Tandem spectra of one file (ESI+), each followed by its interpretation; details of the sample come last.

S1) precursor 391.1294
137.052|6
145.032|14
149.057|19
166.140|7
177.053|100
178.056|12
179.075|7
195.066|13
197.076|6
Best ion formula, uncertain: C20H21O8+. What was isolated is the M+2 isotope of that ion. Retention time: 449 s.

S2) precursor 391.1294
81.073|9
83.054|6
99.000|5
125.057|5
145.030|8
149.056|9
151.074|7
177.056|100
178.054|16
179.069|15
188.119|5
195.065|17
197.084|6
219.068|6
Best ion formula, uncertain: C20H21O8+. What was isolated is the M+2 isotope of that ion. Retention time: 451 s.

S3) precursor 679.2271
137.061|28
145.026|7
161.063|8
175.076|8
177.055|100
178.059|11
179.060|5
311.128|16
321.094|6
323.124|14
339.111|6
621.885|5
Best ion formula, uncertain: C32H39O16+. Class: Cinnamic acids and derivatives. Retention time: 497 s.

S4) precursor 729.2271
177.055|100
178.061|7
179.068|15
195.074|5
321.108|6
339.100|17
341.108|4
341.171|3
Assigned ions: 339.100 C23H15O3+, 179.068 C10H11O3+, 177.055 C10H9O3+. Best ion formula, uncertain: C32H41O19+. Retention time: 582 s.

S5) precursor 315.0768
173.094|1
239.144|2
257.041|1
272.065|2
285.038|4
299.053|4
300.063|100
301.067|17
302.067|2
Likely metal adduct ion. Retention time: 747 s.

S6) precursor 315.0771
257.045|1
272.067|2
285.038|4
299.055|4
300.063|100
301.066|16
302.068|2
Likely metal adduct ion. Retention time: 748 s.

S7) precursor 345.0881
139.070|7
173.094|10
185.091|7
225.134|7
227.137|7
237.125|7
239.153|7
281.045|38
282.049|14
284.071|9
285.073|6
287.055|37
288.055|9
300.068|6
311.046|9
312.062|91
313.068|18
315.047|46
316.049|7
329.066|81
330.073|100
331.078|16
Likely metal adduct ion. Retention time: 767 s.

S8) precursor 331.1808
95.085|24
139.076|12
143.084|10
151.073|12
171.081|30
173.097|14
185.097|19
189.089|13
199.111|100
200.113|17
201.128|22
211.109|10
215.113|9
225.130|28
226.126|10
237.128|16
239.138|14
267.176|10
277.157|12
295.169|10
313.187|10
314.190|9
Probably not a sample metabolite as such: calcium adduct ion, CaC15H31O5+. Retention time: 890 s.

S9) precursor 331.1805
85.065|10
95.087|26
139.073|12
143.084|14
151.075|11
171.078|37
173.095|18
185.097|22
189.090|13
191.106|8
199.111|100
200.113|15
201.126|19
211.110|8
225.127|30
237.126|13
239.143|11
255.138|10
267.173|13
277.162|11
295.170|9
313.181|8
Probably not a sample metabolite as such: calcium adduct ion, CaC15H31O5+. Retention time: 891 s.

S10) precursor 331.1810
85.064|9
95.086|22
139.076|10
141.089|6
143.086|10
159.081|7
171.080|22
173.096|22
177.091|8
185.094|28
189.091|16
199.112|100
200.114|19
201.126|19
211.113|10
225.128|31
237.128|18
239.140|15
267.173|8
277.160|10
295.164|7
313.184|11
Probably not a sample metabolite as such: calcium adduct ion, CaC15H31O5+. Retention time: 893 s.

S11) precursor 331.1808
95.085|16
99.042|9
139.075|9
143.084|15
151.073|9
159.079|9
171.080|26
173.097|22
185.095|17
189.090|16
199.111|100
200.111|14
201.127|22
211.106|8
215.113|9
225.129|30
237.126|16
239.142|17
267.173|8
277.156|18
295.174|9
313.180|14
Probably not a sample metabolite as such: calcium adduct ion, CaC15H31O5+. Retention time: 893 s.

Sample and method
Organism or sample type: Eremophila spectabilis
Acquired on: micrOTOF-Q II
Sample metadata: phylogenetic clade: h12; material: leaf extract; setting: eremean
Dataset: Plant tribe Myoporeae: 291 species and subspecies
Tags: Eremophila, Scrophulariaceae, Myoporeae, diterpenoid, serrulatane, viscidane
